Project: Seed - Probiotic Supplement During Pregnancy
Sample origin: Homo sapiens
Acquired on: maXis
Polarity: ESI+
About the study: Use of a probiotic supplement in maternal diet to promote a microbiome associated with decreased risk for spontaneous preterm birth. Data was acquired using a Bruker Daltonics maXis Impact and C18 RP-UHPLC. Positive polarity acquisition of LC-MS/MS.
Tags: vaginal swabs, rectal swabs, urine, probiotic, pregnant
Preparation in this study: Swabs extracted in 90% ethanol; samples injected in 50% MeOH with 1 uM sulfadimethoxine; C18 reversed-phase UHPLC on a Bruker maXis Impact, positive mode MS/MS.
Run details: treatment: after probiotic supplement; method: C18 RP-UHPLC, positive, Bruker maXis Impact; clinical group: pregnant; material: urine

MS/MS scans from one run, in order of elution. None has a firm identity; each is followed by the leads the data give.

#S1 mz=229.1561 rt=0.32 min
70.065 -- 124 <C4H8N+>; 96.081 -- 48 <C6H10N+>; 98.060 -- 20; 114.056 -- 68 <C5H8NO2+>; 114.092 -- 57 <C6H12NO+>; 116.070 -- 52 <C5H10NO2+>; 124.077 -- 48 <C7H10NO+>; 142.087 -- 999 <C7H12NO2+>; 143.092 -- 41; 169.038 -- 35; 170.083 -- 40 <C8H12NO3+>; 229.156 -- 958 <C11H21N2O3+ precursor>
Interpretation: Tentatively Tmap, CC(C(=O)N1CCCC1C(=O)[O-])[N+](C)(C)C (C11H21N2O3, [M]+). (p = 0.68).
Candidates, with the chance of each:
Tmap, CC(C(=O)N1CCCC1C(=O)[O-])[N+](C)(C)C as [M]+ (0.68)
C[N+](C)(C)CCC(=O)N1CCCC1C(=O)O as [M]+ (in silico) (0.03)
not listed (0.29)

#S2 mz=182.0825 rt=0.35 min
65.040 -- 28; 77.038 -- 85 <C6H5+ phenyl>; 91.055 -- 472 <C7H7+ benzyl/tropylium>; 92.056 -- 28; 95.049 -- 183 <C6H7O+ (*c1ccc(O)cc1)>; 103.055 -- 31; 107.051 -- 95 <C7H7O+ hydroxybenzyl>; 108.047 -- 26; 110.062 -- 41 <C6H8NO+>; 118.065 -- 33; 119.050 -- 294 <C8H7O+>; 120.047 -- 59 <C7H6NO+>; 123.046 -- 144 <C7H7O2+>; 135.058 -- 158; 136.076 -- 190 <C8H10NO+ tyrosine immonium>; 137.049 -- 21; 137.080 -- 41; 138.056 -- 62 <C7H8NO2+>; 147.043 -- 37; 148.040 -- 999 <C8H6NO2+>; 149.044 -- 86; 166.051 -- 179 <C8H8NO3+>
Interpretation: Likely Tyrosine, NC(Cc1ccc(O)cc1)C(=O)O (C9H11NO3, [M+H]+). Likely class: Carboxylic acids and derivatives. (p = 0.72).
Candidates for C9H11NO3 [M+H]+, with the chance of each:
Tyrosine, NC(Cc1ccc(O)cc1)C(=O)O (0.72)
not listed (0.28)

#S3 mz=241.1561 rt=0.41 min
108.076 -- 39; 128.109 -- 37 <C7H14NO+>; 144.102 -- 44 <C7H14NO2+>; 148.113 -- 77 <C10H14N+>; 168.103 -- 86 <C9H14NO2+>; 175.124 -- 77 <C11H15N2+>; 196.100 -- 130 <C10H14NO3+>; 241.156 -- 999 <C12H21N2O3+ precursor>
Interpretation: Best ion formula, uncertain: C12H21N2O3+. A better scan would help confirm this. (p = 0.72)

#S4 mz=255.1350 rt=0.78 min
84.082 -- 96 <C5H10N+>; 96.082 -- 61 <C6H10N+>; 120.083 -- 157 <C8H10N+>; 132.083 -- 59 <C9H10N+>; 133.089 -- 219; 143.075 -- 43; 146.096 -- 65 <C10H12N+>; 148.079 -- 48 <C9H10NO+>; 148.113 -- 999 <C10H14N+>; 149.117 -- 152; 150.096 -- 51; 158.097 -- 45 <C11H12N+>; 163.125 -- 101 <C10H15N2+>; 175.126 -- 338 <C11H15N2+>
Interpretation: Likely formula C12H18N2O4 ([M+H]+, ion C12H19N2O4+). (p = 0.90).
Candidates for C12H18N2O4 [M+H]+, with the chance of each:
pyrraline, NC(CCCCn1c(C=O)ccc1CO)C(=O)O (0.30)
not listed (0.70)

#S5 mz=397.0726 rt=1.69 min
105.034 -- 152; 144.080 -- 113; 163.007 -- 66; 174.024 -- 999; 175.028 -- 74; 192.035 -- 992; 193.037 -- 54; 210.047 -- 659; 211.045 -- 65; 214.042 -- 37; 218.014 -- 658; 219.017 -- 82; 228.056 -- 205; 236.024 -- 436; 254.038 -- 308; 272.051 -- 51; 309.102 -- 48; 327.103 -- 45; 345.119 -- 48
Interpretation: Formula candidates: C16H17N2O8S+ 0.09.

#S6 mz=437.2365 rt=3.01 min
95.061 -- 31; 98.098 -- 29; 136.088 -- 178; 164.081 -- 22; 164.113 -- 30; 220.109 -- 159; 221.108 -- 24; 235.157 -- 177 <C11H23O5+>; 236.161 -- 28; 295.176 -- 31 <C13H27O7+ (*COCCOCCOCCOCCOCCOCCO)>; 437.236 -- 999 <C18H38NaO10+ precursor>
Interpretation: Likely Nonaethylene glycol, OCCOCCOCCOCCOCCOCCOCCOCCOCCO (C18H38O10, [M+Na]+). Likely class: Organooxygen compounds. Another ion of the same compound would help confirm this. (p = 0.81)

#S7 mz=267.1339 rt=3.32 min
84.082 -- 84 <C5H10N+>; 134.098 -- 999 <C9H12N+>; 135.100 -- 143; 161.107 -- 270 <C10H13N2+>; 162.093 -- 260 <C10H12NO+>; 163.076 -- 40 <C10H11O2+>; 180.106 -- 37; 197.127 -- 106
Interpretation: Likely formula C13H18N2O4 ([M+H]+, ion C13H19N2O4+). Likely class: Carboxylic acids and derivatives. A better scan would help confirm this. (p = 0.84).
Candidates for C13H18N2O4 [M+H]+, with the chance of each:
CC(=O)NC(CCCCn1cccc1C=O)C(=O)O (in silico) (0.18)
not listed (0.82)

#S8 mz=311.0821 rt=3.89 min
92.050 -- 160 <C6H6N+ (*c1ccc(N)cc1)>; 108.045 -- 337 <C6H6NO+>; 109.048 -- 21; 127.052 -- 33; 141.054 -- 32; 154.062 -- 100 <C6H8N3O2+ (*Nc1cc(OC)nc(OC)n1)>; 155.069 -- 71; 156.012 -- 398 <C6H6NO2S+ (*S(=O)(=O)c1ccc(N)cc1)>; 156.078 -- 999 <C6H10N3O2+ (*Nc1cc(OC)nc(OC)n1)>; 157.016 -- 29; 157.081 -- 77; 173.059 -- 78; 218.024 -- 95 <C6H8N3O4S+ (*S(=O)(=O)Nc1cc(OC)nc(OC)n1)>; 230.081 -- 49; 245.105 -- 129 <C12H13N4O2+>; 311.082 -- 215 <C12H15N4O4S+ precursor>
Interpretation: Likely Sulfadimethoxine, COc1cc(NS(=O)(=O)c2ccc(N)cc2)nc(OC)n1 (C12H14N4O4S, [M+H]+). Likely class: Benzene and substituted derivatives. (p = 0.79).
Candidates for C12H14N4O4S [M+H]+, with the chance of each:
Sulfadimethoxine, COc1cc(NS(=O)(=O)c2ccc(N)cc2)nc(OC)n1 (0.79)
sulphamoprine, COc1cc(OC)nc(NS(=O)(=O)c2ccc(N)cc2)n1 (0.09)
Sulfadoxine, COc1ncnc(NS(=O)(=O)c2ccc(N)cc2)c1OC (0.05)
not listed (0.07)

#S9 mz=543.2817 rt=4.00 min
141.018 -- 273 <C6H5O4+>; 149.135 -- 73 <C11H17+>; 153.092 -- 95 <C9H13O2+>; 159.031 -- 106 <C6H7O5+>; 159.119 -- 79 <C12H15+>; 161.099 -- 183 <C11H13O+>; 175.112 -- 82 <C12H15O+>; 243.176 -- 97 <C17H23O+>; 253.197 -- 245 <C19H25+>; 265.196 -- 80 <C20H25+>; 269.187 -- 85; 271.208 -- 822 <C19H27O+>; 272.209 -- 225; 283.206 -- 130 <C20H27O+>; 295.210 -- 188 <C21H27O+>; 296.211 -- 88; 299.203 -- 106 <C20H27O2+>; 301.218 -- 119 <C20H29O2+>; 311.203 -- 152; 313.216 -- 330 <C21H29O2+>; 314.219 -- 72; 329.212 -- 461 <C21H29O3+>; 330.217 -- 141; 331.229 -- 999 <C21H31O3+>; 332.232 -- 278; 347.223 -- 456 <C21H31O4+>; 348.227 -- 138; 365.235 -- 129 <C21H33O5+>
Interpretation: Likely formula C27H42O11 ([M+H]+, ion C27H43O11+). (p = 0.73).
Candidates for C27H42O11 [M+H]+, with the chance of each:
Cortolone-3-glucuronide, CC12CC(OC3OC(C(=O)O)C(O)C(O)C3O)CCC1CCC1C2C(=O)CC2(C)C1CCC2(O)C(O)CO (0.27)
CC12CCC(O)CC1CCC1C2C(O)CC2(C)C1CCC2(O)C(=O)COC1OC(C(=O)O)C(O)C(O)C1O (0.10)
CC12CCC(OC3OC(C(=O)O)C(O)C(O)C3O)CC1CCC1C2C(=O)CC2(C)C1CCC2(O)C(O)CO (0.09)
CC12CCC(O)CC1CCC1C2C(=O)CC2(C)C1CCC2(OC(=O)C(O)C(O)C(O)C(O)CO)C(=O)CO (0.05)
not listed (0.49)

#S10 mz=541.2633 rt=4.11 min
83.087 -- 52 <C6H11+>; 139.074 -- 55; 141.020 -- 93 <C6H5O4+>; 147.120 -- 63 <C11H15+>; 150.137 -- 52; 159.027 -- 59; 175.115 -- 127 <C12H15O+>; 185.096 -- 54 <C13H13O+>; 225.165 -- 94 <C17H21+>; 252.185 -- 62; 253.196 -- 119 <C19H25+>; 269.187 -- 143; 270.198 -- 57; 271.209 -- 70 <C19H27O+>; 275.183 -- 62 <C21H23+>; 283.201 -- 100; 287.203 -- 81 <C19H27O2+>; 293.190 -- 120 <C21H25O+>; 299.205 -- 261 <C20H27O2+>; 301.218 -- 53 <C20H29O2+>; 311.202 -- 358 <C21H27O2+>; 312.208 -- 52; 317.213 -- 71 <C20H29O3+>; 329.213 -- 999 <C21H29O3+>; 330.217 -- 198; 347.224 -- 956 <C21H31O4+>; 348.226 -- 191; 365.232 -- 170 <C21H33O5+>
Interpretation: Tentatively CC12CCC(OC3OC(C(=O)O)C(O)C(O)C3O)CC1CCC1C2C(=O)CC2(C)C1CCC2(O)C(=O)CO or a related isomer (C27H40O11, [M+H]+). Likely class: Steroids and steroid derivatives. (p = 0.51).
Candidates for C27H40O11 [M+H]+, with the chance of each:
CC12CCC(OC3OC(C(=O)O)C(O)C(O)C3O)CC1CCC1C2C(=O)CC2(C)C1CCC2(O)C(=O)CO (0.33)
CC12CCC(O)CC1CCC1C2C(=O)CC2(C)C1CCC2(O)C(=O)COC1OC(C(=O)O)C(O)C(O)C1O (0.23)
not listed (0.44)

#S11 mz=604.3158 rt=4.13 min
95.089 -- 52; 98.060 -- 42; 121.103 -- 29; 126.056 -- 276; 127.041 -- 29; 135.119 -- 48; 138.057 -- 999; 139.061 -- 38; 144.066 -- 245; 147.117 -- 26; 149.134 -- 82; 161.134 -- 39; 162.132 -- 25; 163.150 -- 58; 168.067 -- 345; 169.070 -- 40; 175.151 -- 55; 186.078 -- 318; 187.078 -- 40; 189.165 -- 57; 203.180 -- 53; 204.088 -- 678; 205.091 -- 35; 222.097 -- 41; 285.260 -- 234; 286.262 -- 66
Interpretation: By mass alone: 149.134 C11H17+. Formula candidates: C29H50NO10S+ 0.24.

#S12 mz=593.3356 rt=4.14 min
164.073 -- 25; 166.087 -- 38; 285.159 -- 26; 343.168 -- 999; 344.173 -- 853; 345.180 -- 459; 346.182 -- 56; 466.231 -- 62 <C26H32N3O5+>; 467.244 -- 62 <C28H35O6+>; 468.249 -- 168 <C26H34N3O5+>; 469.258 -- 136 <C28H37O6+>; 470.217 -- 23; 470.266 -- 760 <C26H36N3O5+>; 471.267 -- 186; 472.267 -- 22; 591.318 -- 160; 593.335 -- 255 <C33H45N4O6+ precursor>
Interpretation: Likely formula C33H44N4O6 ([M+H]+, ion C33H45N4O6+). Likely class: Tetrapyrroles and derivatives. (p = 0.88).
Candidates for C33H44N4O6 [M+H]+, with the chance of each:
CCC1=C(C)C(=O)NC1CC1=NC(=Cc2[nH]c(CC3NC(=O)C(CC)C3C)c(C)c2CCC(=O)O)C(CCC(=O)O)=C1C (in silico) (0.12)
CCC=C(C)C(Cc1[nH]c(C=C2N=C(CC3NC(=O)C(C)=C3CC)C(C)=C2CCC(=O)O)c(CCC(=O)O)c1C)NC=O (0.04)
not listed (0.84)

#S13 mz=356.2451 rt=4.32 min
67.054 -- 74 <C5H7+>; 69.071 -- 46 <C5H9+>; 71.049 -- 65 <C4H7O+>; 79.055 -- 105 <C6H7+>; 81.070 -- 102 <C6H9+>; 83.087 -- 26; 85.029 -- 87 <C4H5O2+>; 91.055 -- 81 <C7H7+>; 93.071 -- 339 <C7H9+>; 94.077 -- 35; 95.085 -- 83 <C7H11+>; 97.065 -- 94 <C6H9O+>; 107.086 -- 348 <C8H11+>; 108.091 -- 29; 109.102 -- 136 <C8H13+>; 110.105 -- 35; 129.077 -- 24; 133.102 -- 42 <C10H13+>; 135.118 -- 999 <C10H15+>; 136.122 -- 87; 144.103 -- 192 <C7H14NO2+>; 145.051 -- 62 <C6H9O4+>; 145.106 -- 29; 153.128 -- 301 <C10H17O+>; 154.131 -- 32; 213.075 -- 68 <C10H13O5+>; 297.172 -- 36; 356.244 -- 846 <C19H34NO5+ precursor>
Interpretation: Likely formula C19H33NO5 ([M+H]+, ion C19H34NO5+). (p = 0.71)

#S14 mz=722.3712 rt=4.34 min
528.339 -- 27; 546.341 -- 999 <C29H49NNaO7+>; 547.343 -- 274; 548.344 -- 46; 722.374 -- 172 <C35H57NNaO13+ precursor>
Interpretation: Likely formula C35H57NO13 ([M+Na]+, ion C35H57NNaO13+). Another ion of the same compound would help confirm this. (p = 0.85)

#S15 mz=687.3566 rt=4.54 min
83.086 -- 64 <C6H11+>; 163.002 -- 68 <C6H4NaO4+>; 179.143 -- 24; 181.013 -- 35; 199.023 -- 647; 200.025 -- 41; 217.033 -- 228; 355.175 -- 999; 356.179 -- 194; 357.184 -- 22; 371.139 -- 20; 389.151 -- 33; 445.142 -- 128; 463.150 -- 29
Interpretation: Best ion formula, uncertain: C32H56NaO14+. Likely class: Organooxygen compounds. (p = 0.86)

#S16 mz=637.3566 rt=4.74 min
461.326 -- 999 <C26H46NaO5+>; 462.328 -- 275; 463.340 -- 52; 637.356 -- 247 <C32H54NaO11+ precursor>
Interpretation: Likely formula C32H54O11 ([M+Na]+, ion C32H54NaO11+). Another ion of the same compound would help confirm this. (p = 0.70)

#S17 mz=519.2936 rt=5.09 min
135.119 -- 22; 149.135 -- 48 <C11H17+>; 155.034 -- 23; 157.012 -- 20; 163.002 -- 110; 163.151 -- 50; 175.151 -- 52 <C13H19+>; 181.012 -- 45 <C6H6NaO5+>; 189.163 -- 27; 199.023 -- 999; 200.027 -- 60; 201.166 -- 23; 203.180 -- 26; 217.034 -- 135; 285.258 -- 58; 286.261 -- 26; 517.249 -- 29; 519.293 -- 487 <C27H44NaO8+ precursor>
Interpretation: Likely Pregnanediol glucuronide, CC(O)C1CCC2C3CCC4CC(OC5OC(C(=O)O)C(O)C(O)C5O)CCC4(C)C3CCC12C or a close isomer (C27H44O8, [M+Na]+). Likely class: Steroids and steroid derivatives. (p = 0.72).
Candidates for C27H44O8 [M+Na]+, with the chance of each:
Pregnanediol glucuronide, CC(O)C1CCC2C3CCC4CC(OC5OC(C(=O)O)C(O)C(O)C5O)CCC4(C)C3CCC12C (0.72)
not listed (0.28)

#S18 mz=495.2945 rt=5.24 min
95.089 -- 40; 109.101 -- 98 <C8H13+>; 121.102 -- 58 <C9H13+>; 133.102 -- 67 <C10H13+>; 135.117 -- 89 <C10H15+>; 141.019 -- 96 <C6H5O4+>; 147.121 -- 116; 149.132 -- 78 <C11H17+>; 161.135 -- 135 <C12H17+>; 163.148 -- 63 <C12H19+>; 173.134 -- 74 <C13H17+>; 175.150 -- 88 <C13H19+>; 176.154 -- 67; 177.168 -- 39; 187.150 -- 152 <C14H19+>; 189.164 -- 46 <C14H21+>; 201.165 -- 96 <C15H21+>; 205.161 -- 54 <C14H21O+>; 213.168 -- 84; 227.184 -- 89; 231.215 -- 62; 257.230 -- 148 <C19H29+>; 258.232 -- 50; 283.243 -- 999 <C21H31+>; 284.248 -- 223; 301.253 -- 719 <C21H33O+>; 302.258 -- 122; 319.265 -- 45 <C21H35O2+>
Interpretation: Likely formula C27H42O8 ([M+H]+, ion C27H43O8+). Likely class: Steroids and steroid derivatives. (p = 0.75).
Candidates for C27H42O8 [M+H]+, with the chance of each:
CC(=O)C1CCC2C3CCC4CC(OC5OC(C(=O)O)C(O)C(O)C5O)CCC4(C)C3CCC12C (in silico) (0.19)
not listed (0.81)

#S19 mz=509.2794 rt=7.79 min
397.156 -- 15 <C21H27NaO4P+>; 453.219 -- 116 <C25H35NaO4P+>; 454.218 -- 17; 509.280 -- 999 <C29H43NaO4P+ precursor>
Interpretation: Tentatively CC(C)(C)c1cc2c(c(C(C)(C)C)c1)OP(=O)(O)Oc1c(cc(C(C)(C)C)cc1C(C)(C)C)C2 (C29H43O4P, [M+Na]+). Another ion of the same compound would help confirm this. (p = 0.53)
